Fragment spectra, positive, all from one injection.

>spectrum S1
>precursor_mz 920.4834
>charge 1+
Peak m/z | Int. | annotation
71.086 | 41 | C5H11+
81.033 | 6 | C5H5O+
97.028 | 4 | 
99.080 | 100 | C6H11O+
109.028 | 30 | C6H5O2+
127.039 | 23 | C6H7O3+
141.091 | 17 | C8H13O2+
169.049 | 5 | C8H9O4+
275.091 | 10 | C15H15O5+
285.133 | 41 | C14H21O6+
Result: C44H74NO19+; most likely C44H70O19 as [M+NH4]+. No structure assigned. Estimated probability 0.80. Observed at 8.0 min.

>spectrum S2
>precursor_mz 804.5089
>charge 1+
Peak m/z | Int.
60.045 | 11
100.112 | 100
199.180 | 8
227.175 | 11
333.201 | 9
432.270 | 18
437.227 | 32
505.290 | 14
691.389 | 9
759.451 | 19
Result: Losses from the precursor: C2H7N to 759.451. Small ions: 100.112 C6H14N+, 60.045 C2H6NO+. No confident formula. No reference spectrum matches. Observed at 7.3 min.

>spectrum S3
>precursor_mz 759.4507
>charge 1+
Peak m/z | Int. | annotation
60.045 | 13 | C2H6NO+
100.112 | 100 | C6H14N+
184.073 | 27 | C9H12O4+•
190.122 | 8 | C12H16NO+
199.180 | 6 | C11H23N2O+
227.175 | 8 | C12H23N2O2+
333.201 | 6 | C15H29N2O6+
432.270 | 9 | C20H38N3O7+
437.227 | 22 | C22H33N2O7+
505.290 | 10 | C27H41N2O7+
Result: Tentative composition C40H63N4O10+. Estimated probability 0.51. Observed at 7.3 min.

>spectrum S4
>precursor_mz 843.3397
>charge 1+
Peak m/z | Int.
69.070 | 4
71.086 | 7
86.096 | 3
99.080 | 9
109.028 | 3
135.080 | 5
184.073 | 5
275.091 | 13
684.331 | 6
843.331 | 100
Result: Small ions: 109.028 C6H5O2+, 99.080 C6H11O+, 86.096 C5H12N+, 71.086 C5H11+, 69.070 C5H9+. No confident formula. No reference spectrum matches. Observed at 7.9 min.

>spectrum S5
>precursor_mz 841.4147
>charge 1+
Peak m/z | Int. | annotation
69.034 | 5 | C4H5O+
71.085 | 27 | C5H11+
97.028 | 7 | C5H5O2+
99.080 | 35 | C6H11O+
127.039 | 9 | C6H7O3+
145.049 | 5 | C6H9O4+
275.091 | 7 | C15H15O5+
304.117 | 6 | 
683.322 | 29 | C32H52NaO14+
841.415 | 100 | C40H66NaO17+ precursor
Result: Tentative composition C40H66NaO17+. Estimated probability 0.59. Observed at 7.4 min.

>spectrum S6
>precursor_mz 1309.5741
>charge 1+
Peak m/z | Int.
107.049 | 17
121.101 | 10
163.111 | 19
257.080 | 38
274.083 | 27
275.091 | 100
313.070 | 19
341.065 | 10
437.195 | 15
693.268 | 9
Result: Small ions: 163.111 C11H15O+, 121.101 C9H13+, 107.049 C7H7O+. No confident formula. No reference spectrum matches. Observed at 7.8 min.

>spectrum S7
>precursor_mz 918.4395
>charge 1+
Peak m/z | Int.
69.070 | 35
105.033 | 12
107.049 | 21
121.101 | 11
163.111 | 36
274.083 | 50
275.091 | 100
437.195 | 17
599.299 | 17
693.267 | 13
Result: Small ions: 163.111 C11H15O+, 121.101 C9H13+, 107.049 C7H7O+, 69.070 C5H9+. No confident formula. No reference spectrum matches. Observed at 7.5 min.

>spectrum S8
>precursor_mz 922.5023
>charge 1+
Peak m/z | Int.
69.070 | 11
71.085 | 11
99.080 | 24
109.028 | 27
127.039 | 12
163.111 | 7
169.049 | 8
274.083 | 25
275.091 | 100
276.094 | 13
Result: Small ions: 169.049 C8H9O4+, 163.111 C11H15O+, 127.039 C6H7O3+, 109.028 C6H5O2+, 99.080 C6H11O+, 71.085 C5H11+, 69.070 C5H9+. No confident formula. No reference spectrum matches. Observed at 7.7 min.

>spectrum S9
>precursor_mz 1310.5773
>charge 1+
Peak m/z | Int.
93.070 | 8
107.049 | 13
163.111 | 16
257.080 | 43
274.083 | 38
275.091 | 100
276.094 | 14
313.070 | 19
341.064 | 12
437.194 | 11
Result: Small ions: 163.111 C11H15O+, 107.049 C7H7O+, 93.070 C7H9+. No confident formula. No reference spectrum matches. Observed at 8.0 min.

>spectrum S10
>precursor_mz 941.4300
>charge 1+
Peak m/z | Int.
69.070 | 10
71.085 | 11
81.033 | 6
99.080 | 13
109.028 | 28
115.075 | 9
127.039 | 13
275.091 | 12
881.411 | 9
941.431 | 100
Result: Losses from the precursor: C2H4O2 to 881.411. Small ions: 127.039 C6H7O3+, 115.075 C6H11O2+, 109.028 C6H5O2+, 99.080 C6H11O+, 81.033 C5H5O+, 71.085 C5H11+, 69.070 C5H9+. No confident formula. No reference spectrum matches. Observed at 8.0 min.

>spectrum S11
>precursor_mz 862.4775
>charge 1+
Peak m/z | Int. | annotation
69.070 | 12 | C5H9+
71.085 | 56 | C5H11+
99.080 | 100 | C6H11O+
109.028 | 17 | C6H5O2+
127.039 | 23 | C6H7O3+
141.091 | 17 | C8H13O2+
274.083 | 7 | 
275.091 | 28 | C15H15O5+
276.094 | 7 | 
285.133 | 24 | C14H21O6+
Result: Tentative composition C42H72NO17+. Estimated probability 0.51. Observed at 8.0 min.

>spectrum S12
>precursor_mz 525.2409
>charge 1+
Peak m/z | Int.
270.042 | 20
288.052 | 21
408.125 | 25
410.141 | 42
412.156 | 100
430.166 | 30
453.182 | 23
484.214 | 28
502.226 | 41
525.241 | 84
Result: No confident formula. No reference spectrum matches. Observed at 7.6 min.

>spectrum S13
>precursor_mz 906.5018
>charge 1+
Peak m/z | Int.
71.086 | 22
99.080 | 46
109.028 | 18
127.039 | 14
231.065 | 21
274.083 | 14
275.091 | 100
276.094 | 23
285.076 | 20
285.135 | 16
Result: Small ions: 127.039 C6H7O3+, 109.028 C6H5O2+, 99.080 C6H11O+, 71.086 C5H11+. No confident formula. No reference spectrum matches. Observed at 8.0 min.

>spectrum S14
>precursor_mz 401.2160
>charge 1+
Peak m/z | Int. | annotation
71.086 | 75 | C5H11+
99.080 | 100 | C6H11O+
105.069 | 16 | C8H9+
127.039 | 30 | C6H7O3+
145.101 | 26 | C11H13+
156.102 | 37 | 
200.092 | 54 | 
201.164 | 72 | C15H21+
382.276 | 38 | 
383.279 | 17 | 
Result: Tentative composition C20H33O8+. Estimated probability 0.78. Observed at 7.4 min.

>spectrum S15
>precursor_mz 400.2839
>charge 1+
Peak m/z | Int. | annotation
71.085 | 35 | C5H11+
99.080 | 45 | C6H11O+
145.101 | 30 | C11H13+
156.102 | 61 | C8H14NO2+
168.102 | 25 | C9H14NO2+
200.092 | 100 | 
201.164 | 98 | C15H21+
214.107 | 28 | 
382.274 | 79 | C25H36NO2+
400.285 | 100 | C25H38NO3+ precursor
Result: C25H38NO3+; most likely C25H37NO3 as [M+H]+. No structure assigned. Estimated probability 0.89. Observed at 7.4 min.
Chance of each structure for C25H37NO3 [M+H]+: CC=C(C)C1C(C)=CC2CCCC(C)C2C1C(=O)C1=C(O)C(C(C)C)N(C)C1=O 0.30; CC=C(C)C1C(C)=CC2CCCC(C)C2C1C(O)=C1C(=O)NC(C(C)CC)C1=O (in silico) 0.04; none of these 0.66

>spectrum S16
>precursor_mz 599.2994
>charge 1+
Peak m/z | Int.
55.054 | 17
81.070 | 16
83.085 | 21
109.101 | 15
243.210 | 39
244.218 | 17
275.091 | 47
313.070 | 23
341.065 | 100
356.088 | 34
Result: Tentative formulas, best first: C37H43O7+ 0.64. Top candidate: [M+H]+ of C37H42O7. If C37H43O7+: fragments: 341.065 C18H13O7+, 313.070 C17H13O6+, 275.091 C15H15O5+, 243.210 C18H27+, 109.101 C8H13+, 83.085 C6H11+, 81.070 C6H9+, 55.054 C4H7+. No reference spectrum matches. Observed at 7.8 min.

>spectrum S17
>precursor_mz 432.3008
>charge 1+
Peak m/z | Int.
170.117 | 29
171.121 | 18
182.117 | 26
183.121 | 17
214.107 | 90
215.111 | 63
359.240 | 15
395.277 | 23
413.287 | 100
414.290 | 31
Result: Small ions: 170.117 C9H16NO2+. No confident formula. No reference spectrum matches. Observed at 8.1 min.

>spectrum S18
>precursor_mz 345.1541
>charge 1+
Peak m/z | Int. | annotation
69.034 | 5 | C4H5O+
71.086 | 62 | C5H11+
81.033 | 27 | C5H5O+
88.076 | 6 | 
97.028 | 7 | C5H5O2+
99.080 | 61 | C6H11O+
109.028 | 100 | C6H5O2+
127.039 | 74 | C6H7O3+
169.049 | 12 | C8H9O4+
229.070 | 6 | C10H13O6+
Result: Tentative composition C16H25O8+. Estimated probability 0.88. Observed at 8.1 min.

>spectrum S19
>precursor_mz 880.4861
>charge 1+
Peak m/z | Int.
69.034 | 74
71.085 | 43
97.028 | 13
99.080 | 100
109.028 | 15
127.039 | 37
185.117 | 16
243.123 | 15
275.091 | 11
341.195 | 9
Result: Small ions: 127.039 C6H7O3+, 109.028 C6H5O2+, 99.080 C6H11O+, 97.028 C5H5O2+, 71.085 C5H11+, 69.034 C4H5O+. No confident formula. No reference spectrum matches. Observed at 7.8 min.

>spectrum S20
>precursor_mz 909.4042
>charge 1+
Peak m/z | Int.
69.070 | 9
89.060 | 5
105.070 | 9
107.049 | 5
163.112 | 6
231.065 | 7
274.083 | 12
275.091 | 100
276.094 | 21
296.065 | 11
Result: Small ions: 163.112 C11H15O+, 105.070 C8H9+, 69.070 C5H9+. No confident formula. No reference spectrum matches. Observed at 7.4 min.

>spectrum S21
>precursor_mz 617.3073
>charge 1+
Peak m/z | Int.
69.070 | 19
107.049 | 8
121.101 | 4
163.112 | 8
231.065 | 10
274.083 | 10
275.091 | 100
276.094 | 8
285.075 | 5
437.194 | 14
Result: Small ions: 163.112 C11H15O+, 107.049 C7H7O+, 69.070 C5H9+. Tentative formulas, best first: C35H46NaO8+ 0.28. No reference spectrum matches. Observed at 7.8 min.

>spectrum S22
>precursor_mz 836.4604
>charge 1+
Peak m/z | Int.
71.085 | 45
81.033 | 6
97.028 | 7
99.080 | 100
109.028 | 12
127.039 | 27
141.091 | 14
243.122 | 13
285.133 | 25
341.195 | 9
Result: Small ions: 141.091 C8H13O2+, 127.039 C6H7O3+, 109.028 C6H5O2+, 99.080 C6H11O+, 97.028 C5H5O2+, 81.033 C5H5O+, 71.085 C5H11+. No confident formula. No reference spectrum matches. Observed at 7.5 min.

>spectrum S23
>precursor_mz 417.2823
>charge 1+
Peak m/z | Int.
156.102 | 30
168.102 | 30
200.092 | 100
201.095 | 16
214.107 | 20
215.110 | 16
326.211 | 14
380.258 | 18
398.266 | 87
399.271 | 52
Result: C25H38NO4+; most likely C25H37NO4 as [M+H]+. No structure assigned. What was isolated is the M+1 isotope of that ion. Estimated probability 0.91. Observed at 7.8 min.

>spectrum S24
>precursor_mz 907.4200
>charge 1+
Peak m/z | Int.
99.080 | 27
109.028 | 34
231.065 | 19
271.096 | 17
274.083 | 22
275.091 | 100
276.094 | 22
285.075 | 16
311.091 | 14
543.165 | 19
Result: Small ions: 109.028 C6H5O2+, 99.080 C6H11O+. No confident formula. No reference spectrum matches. Observed at 8.0 min.

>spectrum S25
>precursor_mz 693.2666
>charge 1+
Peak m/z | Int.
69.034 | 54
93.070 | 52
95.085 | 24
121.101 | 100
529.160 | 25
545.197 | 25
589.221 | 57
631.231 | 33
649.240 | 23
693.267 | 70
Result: Small ions: 121.101 C9H13+, 95.085 C7H11+, 93.070 C7H9+, 69.034 C4H5O+. No confident formula. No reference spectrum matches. Observed at 7.7 min.

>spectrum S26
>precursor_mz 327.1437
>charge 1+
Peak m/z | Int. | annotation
71.086 | 8 | C5H11+
81.033 | 7 | C5H5O+
88.076 | 4 | 
97.028 | 5 | C5H5O2+
99.080 | 8 | C6H11O+
109.028 | 100 | C6H5O2+
110.032 | 3 | 
127.039 | 4 | 
139.039 | 5 | C7H7O3+
169.049 | 5 | C8H9O4+
Result: Ion formula C16H23O7+; adduct and structure open. A better scan would help confirm this. Estimated probability 0.93. Observed at 8.1 min.

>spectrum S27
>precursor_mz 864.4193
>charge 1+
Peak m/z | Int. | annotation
71.086 | 23 | C5H11+
81.033 | 10 | C5H5O+
85.028 | 39 | C4H5O2+
99.080 | 44 | C6H11O+
109.028 | 100 | C6H5O2+
127.039 | 31 | C6H7O3+
169.049 | 18 | C8H9O4+
211.060 | 8 | C10H11O5+
275.091 | 25 | C15H15O5+
285.133 | 11 | C14H21O6+
Result: Tentatively CCC(C)CC(=O)OC1C(COC(C)=O)OC(OC2(COC(C)=O)OC(COC(C)=O)C(OC(C)=O)C2OC(C)=O)C(OC(=O)CC(C)CC)C1OC(=O)CC(C)CC or a related isomer (C40H62O19, [M+NH4]+). Estimated probability 0.50. Observed at 7.8 min.

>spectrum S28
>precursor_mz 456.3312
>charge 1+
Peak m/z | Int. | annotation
69.070 | 29 | C5H9+
81.070 | 41 | C6H9+
83.085 | 29 | C6H11+
95.085 | 40 | C7H11+
99.044 | 54 | C5H7O2+
109.101 | 29 | C8H13+
141.054 | 96 | C7H9O3+
159.065 | 100 | C7H11O4+
245.226 | 41 | C18H29+
263.237 | 82 | C18H31O+
Result: Tentative composition C25H46NO6+. Observed at 7.3 min.

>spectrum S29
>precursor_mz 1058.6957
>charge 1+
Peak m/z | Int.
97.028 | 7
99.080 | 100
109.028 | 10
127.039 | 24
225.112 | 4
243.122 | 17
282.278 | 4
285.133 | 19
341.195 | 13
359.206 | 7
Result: Small ions: 127.039 C6H7O3+, 109.028 C6H5O2+, 99.080 C6H11O+, 97.028 C5H5O2+. No confident formula. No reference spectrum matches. Observed at 7.6 min.

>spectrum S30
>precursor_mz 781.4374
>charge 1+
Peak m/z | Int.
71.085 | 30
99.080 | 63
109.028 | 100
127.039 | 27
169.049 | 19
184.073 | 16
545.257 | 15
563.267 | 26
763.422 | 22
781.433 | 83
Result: Small ions: 169.049 C8H9O4+, 127.039 C6H7O3+, 109.028 C6H5O2+, 99.080 C6H11O+, 71.085 C5H11+. No confident formula. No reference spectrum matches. Observed at 7.3 min.

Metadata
Acquired on: Q Exactive
Study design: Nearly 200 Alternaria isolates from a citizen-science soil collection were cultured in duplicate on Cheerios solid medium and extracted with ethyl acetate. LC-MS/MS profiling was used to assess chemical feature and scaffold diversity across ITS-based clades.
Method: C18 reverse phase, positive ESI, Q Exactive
Run type: blank
Data set: Chemical and Genetic Fungal Diversity
MassIVE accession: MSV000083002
